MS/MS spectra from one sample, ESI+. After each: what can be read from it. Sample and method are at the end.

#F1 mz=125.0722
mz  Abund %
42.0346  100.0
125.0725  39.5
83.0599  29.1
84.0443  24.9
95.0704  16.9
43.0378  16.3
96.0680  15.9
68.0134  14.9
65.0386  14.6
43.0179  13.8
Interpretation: C6H9N2O+; most likely C6H8N2O as [M+H]+. No structure assigned. (p = 0.81). Elutes at 176 s.
Annotated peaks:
84.0443 C4H6NO+ (C2H3N lost)
83.0599 C4H7N2+ (C2H2O lost)
68.0134 C3H2NO+ (C3H7N lost)
65.0386 C5H5+ (CH4N2O lost)
43.0179 C2H3O+ (C4H6N2 lost)
42.0346 C2H4N+ (C4H5NO lost)

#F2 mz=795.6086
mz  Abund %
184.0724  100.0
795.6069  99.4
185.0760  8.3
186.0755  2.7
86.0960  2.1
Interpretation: Likely the lipid PC O-38:5 (C46H84NO7P, [M+H]+). What was isolated is the M+1 isotope of that ion. (p = 0.90). Elutes at 213 s.

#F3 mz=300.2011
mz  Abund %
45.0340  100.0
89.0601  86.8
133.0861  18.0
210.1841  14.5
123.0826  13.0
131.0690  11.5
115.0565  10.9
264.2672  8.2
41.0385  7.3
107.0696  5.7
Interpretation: Likely Hexaethylene glycol, OCCOCCOCCOCCOCCOCCO (C12H26O7, [M+NH4]+). (p = 0.87). Elutes at 157 s.
Candidates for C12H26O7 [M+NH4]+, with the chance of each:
Hexaethylene glycol, OCCOCCOCCOCCOCCOCCO, p=87%
none of these, p=13%
Annotated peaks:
133.0861 C6H13O3+ from *CCOCCOCCO
107.0696 C4H11O3+ from *OCCOCCO
89.0601 C4H9O2+ from *CCOCCO
45.0340 C2H5O+
41.0385 C3H5+

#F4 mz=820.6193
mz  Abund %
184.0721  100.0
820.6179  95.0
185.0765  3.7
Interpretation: C48H87NO7P+; most likely C48H86NO7P as [M+H]+. No structure assigned. Class: Glycerophospholipids. (p = 0.85). Elutes at 224 s.
Annotated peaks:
820.6179 C48H87NO7P+ (precursor)
184.0721 C5H15NO4P+

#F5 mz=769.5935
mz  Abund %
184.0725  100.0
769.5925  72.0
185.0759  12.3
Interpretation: Likely the lipid PC O-36:4 (C44H82NO7P, [M+H]+). What was isolated is the M+1 isotope of that ion. (p = 0.83). Elutes at 233 s.

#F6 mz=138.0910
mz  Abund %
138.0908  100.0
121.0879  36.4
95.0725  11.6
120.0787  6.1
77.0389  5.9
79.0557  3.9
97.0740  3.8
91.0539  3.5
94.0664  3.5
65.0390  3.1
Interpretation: Best ion formula, uncertain: C8H12NO+. This spectrum alone may not be enough to confirm it. (p = 0.84). Elutes at 191 s.
Candidates, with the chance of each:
2,4,6-Trimethylpyridine 1-oxide, Cc1cc(C)[n+]([O-])c(C)c1 as [M+H]+, p=18%
1-hydroxy-2,4,5-trimethylpyridin-1-ium, Cc1cc(C)[n+](O)cc1C as [M]+, p=9%
1-hydroxy-2,3,6-trimethylpyridin-1-ium, Cc1ccc(C)[n+](O)c1C as [M]+, p=7%
1-hydroxy-2,3,4-trimethylpyridin-1-ium, Cc1cc[n+](O)c(C)c1C as [M]+, p=5%
2,3,5-trimethyl-1-oxidopyridin-1-ium, Cc1cc(C)c(C)[n+]([O-])c1 as [M+H]+, p=3%
none of these, p=58%
Annotated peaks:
138.0908 C8H12NO+ (precursor)
121.0879 C8H11N+•
91.0539 C7H7+ (CH5NO lost)
77.0389 C6H5+ (C2H7NO lost)
65.0390 C5H5+ (C3H7NO lost)

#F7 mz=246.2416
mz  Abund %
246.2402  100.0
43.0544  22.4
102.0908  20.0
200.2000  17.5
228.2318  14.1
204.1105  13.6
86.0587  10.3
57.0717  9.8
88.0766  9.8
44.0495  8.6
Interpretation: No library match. Candidate ion formulas, none certain: C14H32NO2+, score 0.82. If right, neutral C14H31NO2, [M+H]+. If C14H32NO2+: peaks explained: 228.2318 C14H30NO+, 200.2000 C12H26NO+, 102.0908 C5H12NO+, 44.0495 C2H6N+, 43.0544 C3H7+. Precursor loses H2O to 228.2318, C2H6O to 200.2000. Elutes at 162 s.

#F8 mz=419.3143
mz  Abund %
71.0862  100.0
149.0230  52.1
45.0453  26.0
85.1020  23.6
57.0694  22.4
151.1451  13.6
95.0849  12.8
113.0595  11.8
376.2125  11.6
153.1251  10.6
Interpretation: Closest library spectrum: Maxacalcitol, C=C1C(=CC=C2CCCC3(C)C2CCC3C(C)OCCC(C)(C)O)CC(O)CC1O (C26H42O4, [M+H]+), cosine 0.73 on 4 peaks; too weak to name it. Formula: undetermined. Fragments with one fitting formula: 95.0849 C7H11+, 85.1020 C6H13+, 71.0862 C5H11+, 57.0694 C4H9+. Elutes at 178 s.

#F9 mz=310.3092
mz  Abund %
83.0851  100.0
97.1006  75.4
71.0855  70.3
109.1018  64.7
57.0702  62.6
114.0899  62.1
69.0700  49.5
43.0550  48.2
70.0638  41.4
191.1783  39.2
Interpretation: A weak lead: FA 20:1 amide, C20H39NO, [M+H]+. (p = 0.58). Elutes at 176 s.
Annotated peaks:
109.1018 C8H13+
97.1006 C7H13+
83.0851 C6H11+
71.0855 C5H11+
69.0700 C5H9+
57.0702 C4H9+
43.0550 C3H7+

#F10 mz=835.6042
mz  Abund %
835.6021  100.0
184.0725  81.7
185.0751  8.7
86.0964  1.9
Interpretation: Likely the lipid PC 40:6 (C48H84NO8P, [M+H]+). What was isolated is the M+1 isotope of that ion. (p = 0.85). Elutes at 223 s.

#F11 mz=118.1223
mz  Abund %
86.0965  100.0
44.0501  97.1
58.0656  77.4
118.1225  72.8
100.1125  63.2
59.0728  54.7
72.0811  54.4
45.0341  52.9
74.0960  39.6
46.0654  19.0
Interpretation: Likely N,N-Diethylethanolamine, CCN(CC)CCO (C6H15NO, [M+H]+). Class: Organonitrogen compounds. (p = 0.78). Elutes at 179 s.
Candidates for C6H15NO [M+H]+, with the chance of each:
N,N-Diethylethanolamine, CCN(CC)CCO, p=78%
none of these, p=22%
Annotated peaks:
118.1225 C6H16NO+ (precursor)
100.1125 C6H14N+ (H2O lost)
86.0965 C5H12N+ (CH4O lost)
74.0960 C4H12N+ (C2H4O lost)
72.0811 C4H10N+ (C2H6O lost)
58.0656 C3H8N+ (C3H8O lost)
46.0654 C2H8N+ (C4H8O lost)
45.0341 C2H5O+ (C4H11N lost)
44.0501 C2H6N+ (C4H10O lost)

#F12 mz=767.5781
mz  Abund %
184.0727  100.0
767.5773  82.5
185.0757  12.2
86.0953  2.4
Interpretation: Best ion formula, uncertain: C44H81NO7P+. What was isolated is the M+1 isotope of that ion. (p = 0.83). Elutes at 222 s.

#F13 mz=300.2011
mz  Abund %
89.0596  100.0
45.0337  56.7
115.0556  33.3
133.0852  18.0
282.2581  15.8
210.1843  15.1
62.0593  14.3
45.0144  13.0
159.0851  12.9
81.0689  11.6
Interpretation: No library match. Formula: undetermined. Fragments with one fitting formula: 89.0596 C4H9O2+, 81.0689 C6H9+, 62.0593 C2H8NO+, 45.0337 C2H5O+. Often a marker: 89.0596 (polyethylene glycol unit); isomers are possible. Elutes at 191 s.

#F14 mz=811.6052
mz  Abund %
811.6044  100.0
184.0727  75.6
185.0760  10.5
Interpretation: Lipid PC 38:4 (C46H84NO8P, [M+H]+); chains and positions are not fixed. What was isolated is the M+1 isotope of that ion. (p = 0.91). Elutes at 226 s.

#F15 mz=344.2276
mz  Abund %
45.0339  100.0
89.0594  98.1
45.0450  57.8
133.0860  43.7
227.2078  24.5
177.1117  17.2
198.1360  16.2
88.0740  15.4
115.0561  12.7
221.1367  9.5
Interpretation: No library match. Formula: undetermined. Fragments with one fitting formula: 133.0860 C6H13O3+, 89.0594 C4H9O2+, 45.0339 C2H5O+. Often a marker: 133.0860 (polyethylene glycol unit), 89.0594 (polyethylene glycol unit); isomers are possible. Elutes at 161 s.

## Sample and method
Source: Homo sapiens
Instrument: 6545 Q-TOF LC/MS
Data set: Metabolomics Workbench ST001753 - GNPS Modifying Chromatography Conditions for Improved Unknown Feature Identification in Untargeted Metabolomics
